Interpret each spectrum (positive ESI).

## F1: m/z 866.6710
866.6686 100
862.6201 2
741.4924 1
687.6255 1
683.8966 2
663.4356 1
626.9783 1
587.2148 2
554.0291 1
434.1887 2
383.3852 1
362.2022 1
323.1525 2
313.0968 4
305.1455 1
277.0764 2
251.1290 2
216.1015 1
Tentative composition C48H93NNaO10+. This ion alone may not settle the call. RT 691 s.

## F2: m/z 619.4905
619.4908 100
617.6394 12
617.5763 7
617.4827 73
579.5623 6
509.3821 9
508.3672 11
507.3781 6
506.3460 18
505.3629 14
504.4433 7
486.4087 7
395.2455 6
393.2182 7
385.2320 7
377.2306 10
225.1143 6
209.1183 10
Tentative composition C38H67O6+. A better scan would help confirm this. RT 675 s.

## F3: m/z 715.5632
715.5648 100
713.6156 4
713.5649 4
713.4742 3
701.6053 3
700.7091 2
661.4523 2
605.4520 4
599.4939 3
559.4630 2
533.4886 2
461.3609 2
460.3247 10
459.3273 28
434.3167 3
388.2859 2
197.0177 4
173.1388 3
Tentative composition C46H76NaO4+. A better scan would help confirm this. RT 677 s.

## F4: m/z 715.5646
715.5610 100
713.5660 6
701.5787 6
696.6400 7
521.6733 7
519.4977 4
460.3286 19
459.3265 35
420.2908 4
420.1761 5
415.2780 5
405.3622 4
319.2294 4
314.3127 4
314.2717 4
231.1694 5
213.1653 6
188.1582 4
Tentative composition C46H76NaO4+. A better scan would help confirm this. RT 675 s.

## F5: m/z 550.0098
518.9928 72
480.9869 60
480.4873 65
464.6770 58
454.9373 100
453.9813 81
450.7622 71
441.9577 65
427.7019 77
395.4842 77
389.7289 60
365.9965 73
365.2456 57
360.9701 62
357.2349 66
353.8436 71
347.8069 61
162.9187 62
Reads as inorganic or metal-containing ion. RT 737 s.

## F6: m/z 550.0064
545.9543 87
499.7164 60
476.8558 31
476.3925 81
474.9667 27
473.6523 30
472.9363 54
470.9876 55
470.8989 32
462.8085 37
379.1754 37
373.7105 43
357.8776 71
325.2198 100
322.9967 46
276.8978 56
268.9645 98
Reads as inorganic or metal-containing ion. RT 767 s.

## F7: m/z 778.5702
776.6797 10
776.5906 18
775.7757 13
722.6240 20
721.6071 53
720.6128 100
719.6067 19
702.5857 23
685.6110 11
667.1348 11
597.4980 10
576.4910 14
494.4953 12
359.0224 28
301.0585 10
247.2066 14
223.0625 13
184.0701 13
Tentative composition C45H81NO7P+. A better scan would help confirm this. Much of the strong signal is not assigned to this ion. RT 716 s.

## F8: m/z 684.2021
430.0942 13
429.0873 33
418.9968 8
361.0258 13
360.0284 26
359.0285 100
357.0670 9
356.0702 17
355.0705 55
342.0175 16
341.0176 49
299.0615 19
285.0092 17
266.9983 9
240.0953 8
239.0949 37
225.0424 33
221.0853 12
Reads as siloxane background ion. RT 707 s.

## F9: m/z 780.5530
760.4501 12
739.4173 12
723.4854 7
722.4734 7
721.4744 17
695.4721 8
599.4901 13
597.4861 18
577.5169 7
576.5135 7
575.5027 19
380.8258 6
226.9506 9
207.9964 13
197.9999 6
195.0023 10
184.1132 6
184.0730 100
Likely formula C44H78NO8P ([M+H]+, ion C44H79NO8P+). Class: Glycerophospholipids. RT 727 s.
Assigned peaks: 184.0730 C5H15NO4P+; 575.5027 C37H67O4+; 577.5169 C37H69O4+; 722.4734 C40H69NO8P+ (loss of C4H10)

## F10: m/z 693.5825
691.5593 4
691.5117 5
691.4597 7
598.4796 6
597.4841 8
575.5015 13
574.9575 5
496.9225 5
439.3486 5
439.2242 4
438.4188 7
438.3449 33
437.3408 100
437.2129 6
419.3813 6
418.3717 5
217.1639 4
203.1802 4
Tentative composition C46H77O4+. RT 675 s.
Assigned peaks: 203.1802 C15H23+; 437.3408 C30H45O2+; 575.5015 C37H67O4+

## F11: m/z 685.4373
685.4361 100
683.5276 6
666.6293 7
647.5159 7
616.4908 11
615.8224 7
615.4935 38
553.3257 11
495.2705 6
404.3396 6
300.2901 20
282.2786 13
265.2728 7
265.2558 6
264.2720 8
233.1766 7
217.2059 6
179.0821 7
Tentative composition C42H63NaO4P+. A better scan would help confirm this. RT 692 s.

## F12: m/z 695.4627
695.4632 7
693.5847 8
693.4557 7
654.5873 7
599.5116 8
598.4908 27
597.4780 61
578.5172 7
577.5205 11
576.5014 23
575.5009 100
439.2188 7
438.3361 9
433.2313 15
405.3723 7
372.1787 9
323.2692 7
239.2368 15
Likely formula C37H69O8P ([M+Na]+, ion C37H69NaO8P+). Class: Glycerophospholipids. RT 725 s.
Assigned peaks: 239.2368 C16H31O+; 405.3723 C27H49O2+; 433.2313 C19H39NaO7P+; 575.5009 C35H68NaO4+; 598.4908 C37H67NaO4+•; 695.4632 C37H69NaO8P+ precursor

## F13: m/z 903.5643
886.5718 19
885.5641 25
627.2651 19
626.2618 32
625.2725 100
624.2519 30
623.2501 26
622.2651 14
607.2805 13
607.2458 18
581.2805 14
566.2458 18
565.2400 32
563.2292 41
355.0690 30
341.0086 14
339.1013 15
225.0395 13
Tentative composition C55H75N4O7+. A better scan would help confirm this. RT 689 s.

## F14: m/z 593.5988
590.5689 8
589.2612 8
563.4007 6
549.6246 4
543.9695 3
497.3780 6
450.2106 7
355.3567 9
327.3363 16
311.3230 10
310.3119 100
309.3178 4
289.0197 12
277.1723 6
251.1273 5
Tentative composition C38H77N2O2+. RT 694 s.

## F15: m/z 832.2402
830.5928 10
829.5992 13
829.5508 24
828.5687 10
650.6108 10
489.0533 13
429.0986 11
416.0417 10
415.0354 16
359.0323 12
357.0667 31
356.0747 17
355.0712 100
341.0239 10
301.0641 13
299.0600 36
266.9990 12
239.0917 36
Reads as siloxane background ion. A better scan would help confirm this. RT 685 s.

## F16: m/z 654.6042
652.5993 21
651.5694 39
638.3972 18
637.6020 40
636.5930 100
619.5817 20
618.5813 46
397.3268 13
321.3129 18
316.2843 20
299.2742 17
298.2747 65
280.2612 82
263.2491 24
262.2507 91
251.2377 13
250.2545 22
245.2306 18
Composition C40H80NO5+; not identified further. RT 705 s.

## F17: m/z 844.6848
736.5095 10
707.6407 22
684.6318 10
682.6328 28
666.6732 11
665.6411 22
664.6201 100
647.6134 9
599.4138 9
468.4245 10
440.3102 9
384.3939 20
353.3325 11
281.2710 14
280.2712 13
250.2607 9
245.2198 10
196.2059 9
Likely formula C48H93NO10 ([M+H]+, ion C48H94NO10+). Class: Sphingolipids. RT 696 s.
Assigned peaks: 196.2059 C13H26N+; 647.6134 C46H79O+; 664.6201 C42H82NO4+; 665.6411 C43H85O4+; 666.6732 C43H88NO3+; 682.6328 C42H84NO5+

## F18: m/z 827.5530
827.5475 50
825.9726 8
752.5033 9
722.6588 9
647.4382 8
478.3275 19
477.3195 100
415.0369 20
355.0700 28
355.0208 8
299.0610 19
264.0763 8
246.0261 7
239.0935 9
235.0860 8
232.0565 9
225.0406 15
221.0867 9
Tentative composition C44H80N2O10P+. This ion alone may not settle the call. RT 689 s.
Assigned peaks: 235.0860 C15H11N2O+; 477.3195 C28H45O6+; 478.3275 C24H49NO6P+; 647.4382 C33H64N2O8P+; 827.5475 C44H80N2O10P+ precursor

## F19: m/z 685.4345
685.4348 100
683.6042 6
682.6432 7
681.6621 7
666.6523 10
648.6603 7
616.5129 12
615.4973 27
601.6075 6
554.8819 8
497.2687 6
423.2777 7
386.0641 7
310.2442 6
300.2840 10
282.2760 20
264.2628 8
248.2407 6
Tentative composition C42H63NaO4P+. A better scan would help confirm this. RT 692 s.

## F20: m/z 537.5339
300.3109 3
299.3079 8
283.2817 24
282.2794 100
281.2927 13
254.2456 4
Likely formula C34H68N2O2 ([M+H]+, ion C34H69N2O2+). A better scan would help confirm this. RT 683 s.
Assigned peaks: 282.2794 C18H36NO+
Ranked candidates for C34H68N2O2 [M+H]+: N-[2-(hexadecanoylamino)ethyl]hexadecanamide, CCCCCCCCCCCCCCCC(=O)NCCNC(=O)CCCCCCCCCCCCCCC 0.45; other 0.55

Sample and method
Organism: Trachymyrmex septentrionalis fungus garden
MS platform: maXis
Extract: dichloromethane/methanol
Material: fungus garden
Method: C18 reversed phase, ESI, maXis Q-TOF
Title: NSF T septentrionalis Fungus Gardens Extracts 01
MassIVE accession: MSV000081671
